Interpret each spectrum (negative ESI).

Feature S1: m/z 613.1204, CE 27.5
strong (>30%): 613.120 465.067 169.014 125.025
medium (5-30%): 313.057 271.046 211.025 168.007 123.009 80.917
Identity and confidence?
[M-H]- of C29H26O15; a weak lead is 2-Cinnamoyl-1,6-digalloyl-glucopyranose, O=C(C=Cc1ccccc1)OC1C(OC(=O)c2cc(O)c(O)c(O)c2)OC(COC(=O)c2cc(O)c(O)c(O)c2)C(O)C1O or something close to it. Likely class: Tannins.
Candidates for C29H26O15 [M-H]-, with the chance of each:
2-Cinnamoyl-1,6-digalloyl-glucopyranose, O=C(C=Cc1ccccc1)OC1C(OC(=O)c2cc(O)c(O)c(O)c2)OC(COC(=O)c2cc(O)c(O)c(O)c2)C(O)C1O, p=0.13
6-Cinnamoyl-1,2-digalloylglucose, O=C(C=Cc1ccccc1)OCC1OC(OC(=O)c2cc(O)c(O)c(O)c2)C(OC(=O)c2cc(O)c(O)c(O)c2)C(O)C1O, p=0.07
not listed, p=0.80

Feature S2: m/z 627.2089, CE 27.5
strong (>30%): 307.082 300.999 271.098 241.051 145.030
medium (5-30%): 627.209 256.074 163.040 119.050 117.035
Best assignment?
Best ion formula, uncertain: C32H35O13-.

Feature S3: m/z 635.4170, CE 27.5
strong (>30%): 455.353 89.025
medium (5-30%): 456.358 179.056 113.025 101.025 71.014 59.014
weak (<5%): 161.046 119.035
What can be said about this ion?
Losses from the precursor: C6H12O6 to 455.353. Best ion formula, uncertain: C36H59O9-.

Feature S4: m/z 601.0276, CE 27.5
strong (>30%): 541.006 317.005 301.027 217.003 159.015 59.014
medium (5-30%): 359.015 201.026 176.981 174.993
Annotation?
Losses from the precursor: C2H4O2 to 541.006. By mass alone: 59.014 C2H3O2-. Formula: undetermined. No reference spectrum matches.

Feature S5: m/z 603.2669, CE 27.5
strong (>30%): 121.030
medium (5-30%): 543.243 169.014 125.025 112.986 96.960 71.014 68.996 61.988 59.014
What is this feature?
Best ion formula, uncertain: C28H43O14-.

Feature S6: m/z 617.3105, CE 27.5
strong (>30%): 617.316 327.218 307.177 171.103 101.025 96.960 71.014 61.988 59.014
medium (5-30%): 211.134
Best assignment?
By mass alone: 171.103 C9H15O3-, 101.025 C4H5O3-, 71.014 C3H3O2-, 59.014 C2H3O2-. Formula: undetermined. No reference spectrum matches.

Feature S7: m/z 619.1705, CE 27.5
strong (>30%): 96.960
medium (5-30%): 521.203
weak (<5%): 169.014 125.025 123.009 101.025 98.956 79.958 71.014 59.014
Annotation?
Candidate ion formulas, none certain: C26H35O15S- 0.11. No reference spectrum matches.

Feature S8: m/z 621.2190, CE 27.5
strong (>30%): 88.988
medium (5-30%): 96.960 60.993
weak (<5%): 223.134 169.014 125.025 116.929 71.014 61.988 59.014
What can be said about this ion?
Best ion formula, uncertain: C30H37O14-.

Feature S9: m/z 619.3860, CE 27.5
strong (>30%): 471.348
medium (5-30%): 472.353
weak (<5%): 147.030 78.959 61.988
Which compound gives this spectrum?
Likely formula C35H56O9 ([M-H]-, ion C35H55O9-). Likely class: Prenol lipids.
Candidates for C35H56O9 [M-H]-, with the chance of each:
CC1CCC2(C(=O)OC3OC(O)C(O)C(O)C3O)CCC3(C)C(=CCC4C5(C)CCC(O)C(C)(C)C5CCC43C)C2C1(C)O, p=0.13
not listed, p=0.87

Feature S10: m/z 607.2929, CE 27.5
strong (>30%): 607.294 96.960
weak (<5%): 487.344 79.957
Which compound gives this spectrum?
Candidate ion formulas, none certain: C25H52O12PS- 0.78. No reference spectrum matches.

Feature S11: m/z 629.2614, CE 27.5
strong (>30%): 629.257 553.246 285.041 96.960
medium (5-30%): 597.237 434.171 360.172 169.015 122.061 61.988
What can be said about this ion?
Losses from the precursor: CH4O to 597.237. By mass alone: 122.061 C7H8NO-. Formula: undetermined. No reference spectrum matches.

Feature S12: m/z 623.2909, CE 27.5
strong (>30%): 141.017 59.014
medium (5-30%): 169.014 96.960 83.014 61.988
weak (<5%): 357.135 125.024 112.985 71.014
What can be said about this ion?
By mass alone: 83.014 C4H3O2-, 59.014 C2H3O2-. Formula: undetermined. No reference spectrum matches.

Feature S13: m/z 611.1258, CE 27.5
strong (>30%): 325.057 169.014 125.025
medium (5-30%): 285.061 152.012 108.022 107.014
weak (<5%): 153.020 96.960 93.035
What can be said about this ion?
Best ion formula, uncertain: C26H27O17-.

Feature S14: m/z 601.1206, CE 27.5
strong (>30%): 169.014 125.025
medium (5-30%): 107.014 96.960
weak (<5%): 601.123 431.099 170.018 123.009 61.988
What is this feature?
[M-H]- of C28H26O15; a weak lead is Eriodictyol 7-(6-galloylglucoside), O=C(OCC1OC(Oc2cc(O)c3c(c2)OC(c2ccc(O)c(O)c2)CC3=O)C(O)C(O)C1O)c1cc(O)c(O)c(O)c1 or something close to it.

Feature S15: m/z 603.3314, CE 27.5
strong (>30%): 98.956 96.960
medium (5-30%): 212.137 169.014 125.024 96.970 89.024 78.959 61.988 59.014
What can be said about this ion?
By mass alone: 125.024 C6H5O3-, 89.024 C3H5O3-, 59.014 C2H3O2-. Formula: undetermined. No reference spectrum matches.

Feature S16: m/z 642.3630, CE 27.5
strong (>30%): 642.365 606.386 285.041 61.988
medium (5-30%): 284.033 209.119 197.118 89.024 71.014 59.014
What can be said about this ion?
Losses from the precursor: HCl to 606.386. By mass alone: 89.024 C3H5O3-, 71.014 C3H3O2-, 59.014 C2H3O2-. Formula: undetermined. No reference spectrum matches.

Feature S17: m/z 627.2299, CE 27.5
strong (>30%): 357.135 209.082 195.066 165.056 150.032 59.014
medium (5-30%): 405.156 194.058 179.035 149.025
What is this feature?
[M+CH3COO]- of C27H36O13; a weak lead is Citrusin B, COc1cc(C(O)C(CO)Oc2c(OC)cc(C=CCO)cc2OC)ccc1OC1OC(CO)C(O)C(O)C1O or something close to it. Likely class: Lignan glycosides.
Candidates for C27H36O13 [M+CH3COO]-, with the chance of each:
Citrusin B, COc1cc(C(O)C(CO)Oc2c(OC)cc(C=CCO)cc2OC)ccc1OC1OC(CO)C(O)C(O)C1O, p=0.38
not listed, p=0.62

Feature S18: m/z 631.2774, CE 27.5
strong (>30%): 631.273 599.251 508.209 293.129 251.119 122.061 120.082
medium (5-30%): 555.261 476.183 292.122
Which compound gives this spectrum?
Losses from the precursor: CH4O to 599.251. By mass alone: 122.061 C7H8NO-, 120.082 C8H10N-. Formula: undetermined. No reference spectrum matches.

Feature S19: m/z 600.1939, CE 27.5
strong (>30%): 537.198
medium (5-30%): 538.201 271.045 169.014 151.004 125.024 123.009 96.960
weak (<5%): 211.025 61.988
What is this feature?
Best ion formula, uncertain: C26H34NO15-.

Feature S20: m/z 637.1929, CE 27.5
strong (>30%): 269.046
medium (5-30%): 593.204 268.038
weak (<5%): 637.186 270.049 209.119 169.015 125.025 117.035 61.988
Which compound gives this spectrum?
Best ion formula, uncertain: C33H33O13-.

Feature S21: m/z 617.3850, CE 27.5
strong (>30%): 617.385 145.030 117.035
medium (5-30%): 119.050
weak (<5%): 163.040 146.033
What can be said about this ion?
[M-H]- of C39H54O6; a weak lead is 3-O-E-p-coumaroyl alphitolic acid, C=C(C)C1CCC2(C(=O)O)CCC3(C)C(CCC4C5(C)CC(O)C(OC(=O)C=Cc6ccc(O)cc6)C(C)(C)C5CCC43C)C12 or something close to it. Likely class: Prenol lipids.
Candidates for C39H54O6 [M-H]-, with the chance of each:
3-O-cis-Coumaroylmaslinic acid, CC1(C)CCC2(C(=O)O)CCC3(C)C(=CCC4C5(C)CC(O)C(OC(=O)C=Cc6ccc(O)cc6)C(C)(C)C5CCC43C)C2C1, p=0.10
CC1CCC2(C(=O)O)CCC3(C)C(=CCC4C5(C)CC(O)C(OC(=O)C=Cc6ccc(O)cc6)C(C)(C)C5CCC43C)C2C1C, p=0.05
3-O-E-p-coumaroyl alphitolic acid, C=C(C)C1CCC2(C(=O)O)CCC3(C)C(CCC4C5(C)CC(O)C(OC(=O)C=Cc6ccc(O)cc6)C(C)(C)C5CCC43C)C12, p=0.05
CC1CC(C(=O)O)C2CCC3(C)C(=CCC4C5(C)CC(O)C(OC(=O)C=Cc6ccc(O)cc6)C(C)(C)C5CCC43C)C2C1C, p=0.04
not listed, p=0.76

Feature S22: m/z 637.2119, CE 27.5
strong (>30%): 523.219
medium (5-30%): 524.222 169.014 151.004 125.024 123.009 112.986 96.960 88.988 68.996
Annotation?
Best ion formula, uncertain: C28H27F6N8O3-. Likely class: Benzene and substituted derivatives.
Candidates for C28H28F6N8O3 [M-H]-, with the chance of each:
CNc1nc(N2CCN(C)CC2)nc(N2Cc3cc(C(=O)NCc4ccccc4C(F)(F)F)ccc3C2OC(=O)C(F)(F)F)n1, p=0.17
not listed, p=0.83

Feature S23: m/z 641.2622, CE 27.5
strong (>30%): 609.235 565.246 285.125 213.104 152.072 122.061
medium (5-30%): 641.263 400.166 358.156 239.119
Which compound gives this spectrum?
Losses from the precursor: CH4O to 609.235. [M-H]- of C35H38N4O8; a weak lead is Ep-PxB-6, C=CC1=C(C)C(=Cc2[nH]c(C3c4[nH]c(Cc5[nH]c(C=O)c(C)c5CCO)c(C)c4C(=O)C3C(=O)OC)c(CCC(=O)O)c2C)NC1=O or something close to it. Likely class: Tetrapyrroles and derivatives.
Candidates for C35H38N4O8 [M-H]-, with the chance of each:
Ep-PxB-6, C=CC1=C(C)C(=Cc2[nH]c(C3c4[nH]c(Cc5[nH]c(C=O)c(C)c5CCO)c(C)c4C(=O)C3C(=O)OC)c(CCC(=O)O)c2C)NC1=O, p=0.27
not listed, p=0.73

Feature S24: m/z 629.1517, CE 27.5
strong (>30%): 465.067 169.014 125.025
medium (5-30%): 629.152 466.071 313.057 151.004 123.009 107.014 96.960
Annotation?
Likely formula C30H30O15 ([M-H]-, ion C30H29O15-).
Candidates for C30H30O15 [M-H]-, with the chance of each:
4-(4-Hydroxyphenyl)-2-butanone O-[2,6-digalloylglucoside], CC(=O)CCc1ccc(OC2OC(COC(=O)c3cc(O)c(O)c(O)c3)C(O)C(O)C2OC(=O)c2cc(O)c(O)c(O)c2)cc1, p=0.38
not listed, p=0.62

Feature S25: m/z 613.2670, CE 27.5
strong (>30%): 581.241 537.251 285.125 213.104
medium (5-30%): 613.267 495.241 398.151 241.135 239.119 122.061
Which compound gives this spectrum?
Losses from the precursor: CH4O to 581.241. Best ion formula, uncertain: C34H37N4O7-.

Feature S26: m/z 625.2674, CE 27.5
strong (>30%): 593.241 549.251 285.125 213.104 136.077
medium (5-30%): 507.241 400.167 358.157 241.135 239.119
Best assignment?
Losses from the precursor: CH4O to 593.241. Likely formula C35H38N4O7 ([M-H]-, ion C35H37N4O7-). Likely class: Tetrapyrroles and derivatives.
Candidates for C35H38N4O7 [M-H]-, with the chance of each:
C=CC1=C(C)C(=CC2=NC(=C3c4[nH]c(Cc5[nH]c(C=O)c(C)c5CC)c(C)c4C(=O)C3C(=O)OC)C(CCC(=O)O)C2C)NC1=O, p=0.30
C=CC1=C(C)C(=Cc2[nH]c(C3c4[nH]c(Cc5[nH]c(C=O)c(C)c5CC)c(C)c4C(=O)C3C(=O)OC)c(CCC(=O)O)c2C)NC1=O, p=0.21
not listed, p=0.49

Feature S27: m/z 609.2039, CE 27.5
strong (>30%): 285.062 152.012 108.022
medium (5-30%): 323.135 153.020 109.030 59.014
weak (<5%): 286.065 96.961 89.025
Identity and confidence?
By mass alone: 109.030 C6H5O2-, 59.014 C2H3O2-. Formula: undetermined. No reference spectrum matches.

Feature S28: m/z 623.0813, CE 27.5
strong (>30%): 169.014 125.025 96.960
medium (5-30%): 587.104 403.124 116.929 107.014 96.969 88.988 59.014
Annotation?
Best ion formula, uncertain: C27H24ClO15-.

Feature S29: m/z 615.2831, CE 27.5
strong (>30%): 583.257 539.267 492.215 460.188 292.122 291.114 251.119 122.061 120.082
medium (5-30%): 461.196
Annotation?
Losses from the precursor: CH4O to 583.257. By mass alone: 122.061 C7H8NO-, 120.082 C8H10N-. Candidate ion formulas, none certain: C34H39N4O7- 0.17. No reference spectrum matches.

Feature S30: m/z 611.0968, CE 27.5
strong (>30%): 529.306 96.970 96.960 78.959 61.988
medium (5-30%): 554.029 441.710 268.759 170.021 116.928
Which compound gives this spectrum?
Reads as inorganic or metal-containing ion.

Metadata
Organism listed for the study: Punica granatum
MS platform: Q Exactive
Dataset: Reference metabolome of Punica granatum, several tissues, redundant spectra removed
